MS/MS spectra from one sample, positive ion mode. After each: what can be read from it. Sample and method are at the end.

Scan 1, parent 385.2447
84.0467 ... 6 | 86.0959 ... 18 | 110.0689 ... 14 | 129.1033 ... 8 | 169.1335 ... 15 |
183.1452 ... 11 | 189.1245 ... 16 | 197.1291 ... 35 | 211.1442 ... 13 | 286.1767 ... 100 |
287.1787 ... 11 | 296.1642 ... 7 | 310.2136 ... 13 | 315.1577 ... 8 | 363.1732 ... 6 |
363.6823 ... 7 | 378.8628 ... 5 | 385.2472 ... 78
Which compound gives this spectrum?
Precursor loses C2H5NO2 to 310.2136. Fragments with one fitting formula: 86.0959 C5H12N+. Formula: undetermined. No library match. tR 2.1 min.

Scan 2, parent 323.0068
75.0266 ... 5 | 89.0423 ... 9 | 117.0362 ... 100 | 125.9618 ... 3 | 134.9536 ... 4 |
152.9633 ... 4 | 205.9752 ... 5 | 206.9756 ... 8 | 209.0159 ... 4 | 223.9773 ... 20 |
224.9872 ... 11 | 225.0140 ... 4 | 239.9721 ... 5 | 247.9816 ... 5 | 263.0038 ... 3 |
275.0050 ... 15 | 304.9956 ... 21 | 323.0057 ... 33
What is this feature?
Precursor loses H2O to 304.9956. Formula candidates: C7H13N2NaO7PS+ 0.62; C10H11O10S+ 0.27. Top candidate: [M+Na]+ of C7H13N2O7PS. If C7H13N2NaO7PS+: peaks explained: 304.9956 C7H11N2NaO6PS+, 239.9721 C5H7NO6PS+, 224.9872 C2H7N2NaO7P+, 223.9773 C5H7NO5PS+, 117.0362 C5H9OS+, 89.0423 C4H9S+, 75.0266 C3H7S+. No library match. tR 2.0 min.

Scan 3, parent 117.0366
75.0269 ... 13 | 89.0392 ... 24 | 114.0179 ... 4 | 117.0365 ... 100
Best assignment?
Composition C5H9OS+; not identified further. A better scan would help confirm this. tR 1.9 min.

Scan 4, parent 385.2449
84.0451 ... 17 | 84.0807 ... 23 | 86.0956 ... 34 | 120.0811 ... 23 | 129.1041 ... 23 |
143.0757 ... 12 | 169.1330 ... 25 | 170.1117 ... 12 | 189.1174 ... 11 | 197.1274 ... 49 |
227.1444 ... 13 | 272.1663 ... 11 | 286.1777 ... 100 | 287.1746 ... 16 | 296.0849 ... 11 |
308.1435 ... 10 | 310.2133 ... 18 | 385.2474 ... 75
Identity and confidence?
Precursor loses C2H5NO2 to 310.2133. Fragments with one fitting formula: 120.0811 C8H10N+, 86.0956 C5H12N+, 84.0807 C5H10N+, 84.0451 C4H6NO+. Formula: undetermined. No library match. tR 2.1 min.

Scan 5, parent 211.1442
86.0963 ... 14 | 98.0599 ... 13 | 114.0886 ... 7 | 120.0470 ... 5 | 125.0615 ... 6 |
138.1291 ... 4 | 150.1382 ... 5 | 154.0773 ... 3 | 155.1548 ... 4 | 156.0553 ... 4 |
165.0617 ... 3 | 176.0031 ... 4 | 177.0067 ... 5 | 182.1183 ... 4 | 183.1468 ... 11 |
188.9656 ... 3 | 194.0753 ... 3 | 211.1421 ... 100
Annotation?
[M+H]+ of C11H18N2O2; a weak lead is Cyclo(proline-leucine), CC(C)CC1NC(=O)C2CCCN2C1=O or something close to it. tR 1.9 min.

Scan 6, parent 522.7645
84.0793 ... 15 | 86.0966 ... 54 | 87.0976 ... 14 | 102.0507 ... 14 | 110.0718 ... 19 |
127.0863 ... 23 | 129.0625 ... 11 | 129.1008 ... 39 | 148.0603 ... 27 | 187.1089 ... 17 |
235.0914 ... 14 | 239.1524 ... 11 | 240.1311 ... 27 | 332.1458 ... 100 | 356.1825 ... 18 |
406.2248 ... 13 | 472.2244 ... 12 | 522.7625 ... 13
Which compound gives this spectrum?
Fragments with one fitting formula: 86.0966 C5H12N+. Formula: undetermined. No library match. tR 2.1 min.

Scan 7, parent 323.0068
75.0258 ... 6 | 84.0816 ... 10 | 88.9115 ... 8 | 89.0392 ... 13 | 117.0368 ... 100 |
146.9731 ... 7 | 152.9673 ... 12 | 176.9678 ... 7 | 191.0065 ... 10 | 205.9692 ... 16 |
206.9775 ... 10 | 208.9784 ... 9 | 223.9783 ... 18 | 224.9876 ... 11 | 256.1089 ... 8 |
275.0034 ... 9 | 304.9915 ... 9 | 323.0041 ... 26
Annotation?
Fragments with one fitting formula: 89.0392 C7H5+, 84.0816 C5H10N+. Formula candidates: C7H13N2NaO7PS+ 0.28; C10H11O10S+ 0.18. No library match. tR 2.0 min.

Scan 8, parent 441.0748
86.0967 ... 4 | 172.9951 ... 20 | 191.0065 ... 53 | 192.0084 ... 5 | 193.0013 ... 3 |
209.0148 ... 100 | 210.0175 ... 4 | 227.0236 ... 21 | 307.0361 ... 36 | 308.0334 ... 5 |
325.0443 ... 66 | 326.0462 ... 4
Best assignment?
Formula candidates: C15H18N2NaO12+ 0.16. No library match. tR 2.0 min.

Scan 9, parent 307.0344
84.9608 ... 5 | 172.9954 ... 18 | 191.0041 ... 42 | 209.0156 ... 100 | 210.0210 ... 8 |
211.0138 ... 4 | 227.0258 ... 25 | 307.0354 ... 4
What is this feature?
Reads as metal adduct ion. (p = 0.59). tR 2.0 min.

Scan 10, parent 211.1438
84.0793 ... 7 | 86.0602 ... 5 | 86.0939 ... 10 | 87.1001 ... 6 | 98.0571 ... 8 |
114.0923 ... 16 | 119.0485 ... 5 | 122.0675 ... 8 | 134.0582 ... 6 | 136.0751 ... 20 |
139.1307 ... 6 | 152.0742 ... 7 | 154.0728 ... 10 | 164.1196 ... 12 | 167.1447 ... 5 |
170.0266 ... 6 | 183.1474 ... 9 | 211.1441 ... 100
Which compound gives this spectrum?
Composition C11H19N2O2+; not identified further. tR 2.1 min.

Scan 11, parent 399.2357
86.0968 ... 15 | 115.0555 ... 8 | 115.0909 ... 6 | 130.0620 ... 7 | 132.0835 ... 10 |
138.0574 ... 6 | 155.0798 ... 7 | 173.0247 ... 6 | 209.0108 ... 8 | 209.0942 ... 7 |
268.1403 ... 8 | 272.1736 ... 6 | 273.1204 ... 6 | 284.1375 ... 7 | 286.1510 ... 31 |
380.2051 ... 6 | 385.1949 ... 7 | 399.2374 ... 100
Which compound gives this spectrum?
Ion C17H31N6O5+, likely [M+H]+ of C17H30N6O5; structure open. A better scan would help confirm this. (p = 0.73). tR 1.9 min.
Peaks:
86.0968 C5H12N+
155.0798 C5H9N5O+•
268.1403 C11H18N5O3+
273.1204 C10H17N4O5+
284.1375 C16H18N3O2+
286.1510 C11H20N5O4+
399.2374 precursor

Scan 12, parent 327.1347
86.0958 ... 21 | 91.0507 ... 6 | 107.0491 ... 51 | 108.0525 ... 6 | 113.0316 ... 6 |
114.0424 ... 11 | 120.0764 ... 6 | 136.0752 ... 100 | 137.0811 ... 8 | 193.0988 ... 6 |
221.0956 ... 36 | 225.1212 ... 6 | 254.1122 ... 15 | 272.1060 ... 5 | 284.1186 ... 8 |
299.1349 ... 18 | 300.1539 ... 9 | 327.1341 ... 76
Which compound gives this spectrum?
Likely O=C1NC(Cc2ccc(O)cc2)C(=O)NC1Cc1ccc(O)cc1 or a close isomer (C18H18N2O4, [M+H]+). Likely class: Carboxylic acids and derivatives. (p = 0.75). tR 1.9 min.
Structure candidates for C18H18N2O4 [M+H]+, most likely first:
O=C1NC(Cc2ccc(O)cc2)C(=O)NC1Cc1ccc(O)cc1: 0.75
other: 0.25
Peaks:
86.0958 C5H12N+
91.0507 C2H7N2O2+
107.0491 C7H7O+
136.0752 C8H10NO+
221.0956 C16H13O+
327.1341 precursor

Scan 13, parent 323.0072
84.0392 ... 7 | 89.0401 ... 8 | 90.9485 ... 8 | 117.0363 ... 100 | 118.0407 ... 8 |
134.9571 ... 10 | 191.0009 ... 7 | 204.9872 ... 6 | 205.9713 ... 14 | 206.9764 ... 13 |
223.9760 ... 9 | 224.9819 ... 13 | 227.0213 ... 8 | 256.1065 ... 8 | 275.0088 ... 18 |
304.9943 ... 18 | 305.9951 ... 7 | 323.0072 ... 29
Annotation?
Formula candidates: C7H13N2NaO7PS+ 0.53. Top candidate: [M+Na]+ of C7H13N2O7PS. If C7H13N2NaO7PS+: assigned ions: 304.9943 C7H11N2NaO6PS+, 206.9764 C2H5N2NaO6P+, 117.0363 C5H9OS+. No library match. tR 1.9 min.

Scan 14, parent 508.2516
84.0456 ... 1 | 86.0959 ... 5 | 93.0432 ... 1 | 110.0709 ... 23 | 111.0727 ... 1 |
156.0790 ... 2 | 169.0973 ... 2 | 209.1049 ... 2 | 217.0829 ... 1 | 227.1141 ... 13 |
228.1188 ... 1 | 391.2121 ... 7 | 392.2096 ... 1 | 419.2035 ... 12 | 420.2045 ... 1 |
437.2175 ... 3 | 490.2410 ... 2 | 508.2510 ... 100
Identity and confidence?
Ion C22H34N7O7+, likely [M+H]+ of C22H33N7O7; structure open. Likely class: Polypeptides. (p = 0.87). tR 2.1 min.
Structure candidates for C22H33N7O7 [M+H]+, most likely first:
CC(C)CC(NC(=O)CNC(=O)C1CCC(=O)N1)C(=O)NC(Cc1cnc[nH]1)C(=O)NC(C)C(=O)O (in silico): 0.12
CCC(C)C(NC(=O)CNC(=O)C1CCC(=O)N1)C(=O)NC(Cc1cnc[nH]1)C(=O)NC(C)C(=O)O (in silico): 0.07
other: 0.81
Peaks:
86.0959 C5H12N+
110.0709 C5H8N3+
169.0973 C8H13N2O2+
227.1141 C9H15N4O3+
419.2035 C19H27N6O5+ loss of C3H7NO2
490.2410 C22H32N7O6+ loss of H2O
508.2510 precursor

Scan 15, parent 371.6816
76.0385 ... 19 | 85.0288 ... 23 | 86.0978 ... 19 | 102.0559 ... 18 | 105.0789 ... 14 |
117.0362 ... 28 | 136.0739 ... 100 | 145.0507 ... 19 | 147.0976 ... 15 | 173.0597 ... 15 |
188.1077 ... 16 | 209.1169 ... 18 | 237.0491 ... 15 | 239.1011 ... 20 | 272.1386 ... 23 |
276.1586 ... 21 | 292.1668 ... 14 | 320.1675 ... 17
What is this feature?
Fragments with one fitting formula: 102.0559 C4H8NO2+, 85.0288 C4H5O2+, 76.0385 C2H6NO2+. Formula: undetermined. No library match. tR 2.0 min.

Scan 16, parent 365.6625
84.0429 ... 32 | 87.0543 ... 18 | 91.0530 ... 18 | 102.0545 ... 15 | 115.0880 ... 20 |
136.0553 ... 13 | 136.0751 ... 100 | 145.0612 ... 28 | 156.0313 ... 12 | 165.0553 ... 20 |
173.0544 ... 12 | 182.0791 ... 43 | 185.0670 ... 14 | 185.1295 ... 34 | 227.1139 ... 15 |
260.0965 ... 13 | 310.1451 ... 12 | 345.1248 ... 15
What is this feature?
Fragments with one fitting formula: 102.0545 C4H8NO2+, 87.0543 C3H7N2O+. Formula: undetermined. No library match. tR 1.9 min.

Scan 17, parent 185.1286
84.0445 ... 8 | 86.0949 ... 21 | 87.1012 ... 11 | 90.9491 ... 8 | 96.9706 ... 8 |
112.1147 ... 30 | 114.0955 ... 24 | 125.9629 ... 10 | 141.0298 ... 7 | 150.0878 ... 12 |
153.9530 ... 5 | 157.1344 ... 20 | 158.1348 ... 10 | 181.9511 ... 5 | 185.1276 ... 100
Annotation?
Ion C9H17N2O2+, likely [M+H]+ of C9H16N2O2; structure open. tR 1.9 min.

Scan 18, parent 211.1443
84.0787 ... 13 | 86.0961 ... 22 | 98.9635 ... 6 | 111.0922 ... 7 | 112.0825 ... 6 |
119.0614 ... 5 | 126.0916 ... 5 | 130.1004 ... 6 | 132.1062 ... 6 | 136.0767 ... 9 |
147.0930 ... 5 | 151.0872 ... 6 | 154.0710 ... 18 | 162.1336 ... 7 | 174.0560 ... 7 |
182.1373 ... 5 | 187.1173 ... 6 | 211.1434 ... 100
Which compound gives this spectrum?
Ion C11H19N2O2+, likely [M+H]+ of C11H18N2O2; structure open. tR 2.1 min.

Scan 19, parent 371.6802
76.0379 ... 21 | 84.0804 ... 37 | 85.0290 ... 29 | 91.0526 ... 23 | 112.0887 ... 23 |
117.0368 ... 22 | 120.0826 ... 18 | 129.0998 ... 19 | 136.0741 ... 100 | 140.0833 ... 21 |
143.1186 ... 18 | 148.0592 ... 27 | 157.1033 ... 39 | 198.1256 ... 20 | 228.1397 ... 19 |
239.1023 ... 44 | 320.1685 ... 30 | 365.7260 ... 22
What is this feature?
Fragments with one fitting formula: 143.1186 C7H15N2O+, 85.0290 C4H5O2+, 84.0804 C5H10N+, 76.0379 C2H6NO2+. Formula: undetermined. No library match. tR 2.0 min.

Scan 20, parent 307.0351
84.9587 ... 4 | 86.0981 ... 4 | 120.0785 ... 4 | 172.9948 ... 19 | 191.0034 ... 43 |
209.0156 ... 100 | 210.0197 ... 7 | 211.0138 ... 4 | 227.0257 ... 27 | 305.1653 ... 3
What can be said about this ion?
Reads as metal adduct ion. (p = 0.59). tR 2.0 min.

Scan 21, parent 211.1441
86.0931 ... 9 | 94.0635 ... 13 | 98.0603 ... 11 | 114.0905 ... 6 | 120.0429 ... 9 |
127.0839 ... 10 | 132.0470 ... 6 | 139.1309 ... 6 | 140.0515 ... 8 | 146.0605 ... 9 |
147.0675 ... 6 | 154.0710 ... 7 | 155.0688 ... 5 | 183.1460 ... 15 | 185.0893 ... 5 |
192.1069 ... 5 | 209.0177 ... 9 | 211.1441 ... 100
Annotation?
Composition C11H19N2O2+; not identified further. tR 2.0 min.

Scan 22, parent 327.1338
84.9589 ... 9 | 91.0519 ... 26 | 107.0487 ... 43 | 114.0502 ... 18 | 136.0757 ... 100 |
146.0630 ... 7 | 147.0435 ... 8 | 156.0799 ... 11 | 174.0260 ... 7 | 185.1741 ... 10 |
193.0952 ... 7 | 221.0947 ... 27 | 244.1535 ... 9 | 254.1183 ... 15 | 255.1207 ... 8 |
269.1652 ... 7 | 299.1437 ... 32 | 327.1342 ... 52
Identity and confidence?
Ion C18H19N2O4+, likely [M+H]+ of C18H18N2O4; structure open. Likely class: Carboxylic acids and derivatives. (p = 0.87). tR 1.9 min.
Structure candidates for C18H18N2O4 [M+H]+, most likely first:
O=C1NC(Cc2ccc(O)cc2)C(=O)NC1Cc1ccc(O)cc1: 0.49
other: 0.51
Peaks:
107.0487 C7H7O+
136.0757 C8H10NO+
147.0435 C9H7O2+
156.0799 C11H10N+
221.0947 C16H13O+
254.1183 C16H16NO2+ loss of C2H3NO2
327.1342 precursor

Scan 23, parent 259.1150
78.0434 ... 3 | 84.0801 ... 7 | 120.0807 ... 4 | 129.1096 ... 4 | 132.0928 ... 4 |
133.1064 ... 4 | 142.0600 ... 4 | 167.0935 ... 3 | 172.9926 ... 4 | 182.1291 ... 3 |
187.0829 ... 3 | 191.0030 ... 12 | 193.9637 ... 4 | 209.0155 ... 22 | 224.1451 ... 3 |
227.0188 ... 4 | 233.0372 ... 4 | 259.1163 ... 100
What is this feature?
Fragments with one fitting formula: 142.0600 C5H8N3O2+, 120.0807 C8H10N+, 84.0801 C5H10N+. Formula: undetermined. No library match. tR 1.9 min.

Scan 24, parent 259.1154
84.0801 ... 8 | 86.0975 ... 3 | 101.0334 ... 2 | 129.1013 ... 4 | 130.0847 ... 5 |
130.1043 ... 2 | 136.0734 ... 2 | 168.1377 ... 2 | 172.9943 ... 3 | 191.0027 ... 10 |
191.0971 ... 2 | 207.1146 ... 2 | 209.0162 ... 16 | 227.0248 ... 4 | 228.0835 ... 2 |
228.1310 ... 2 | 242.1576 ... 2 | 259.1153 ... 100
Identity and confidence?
Fragments with one fitting formula: 101.0334 C3H5N2O2+, 84.0801 C5H10N+. Formula: undetermined. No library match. tR 2.0 min.

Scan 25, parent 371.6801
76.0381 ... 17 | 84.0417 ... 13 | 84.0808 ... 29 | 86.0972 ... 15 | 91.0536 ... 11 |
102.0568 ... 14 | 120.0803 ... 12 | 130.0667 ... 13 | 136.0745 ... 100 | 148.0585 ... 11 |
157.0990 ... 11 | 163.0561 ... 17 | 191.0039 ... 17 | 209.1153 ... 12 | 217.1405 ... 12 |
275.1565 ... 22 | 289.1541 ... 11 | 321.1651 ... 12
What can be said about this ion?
Fragments with one fitting formula: 120.0803 C8H10N+, 91.0536 C7H7+, 86.0972 C5H12N+, 84.0808 C5H10N+, 76.0381 C2H6NO2+. Formula: undetermined. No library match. tR 2.0 min.

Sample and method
Source given for the study: Homo sapiens
MS platform: maXis
Medium: reinforced clostridial medium
Extract: SPE, 100% methanol elution
Material: culture supernatant
Method: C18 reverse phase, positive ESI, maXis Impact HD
Setting: anaerobic
Strain: Peptostreptococcus sp. CC14N
Title: HMP cultures full set
Accession: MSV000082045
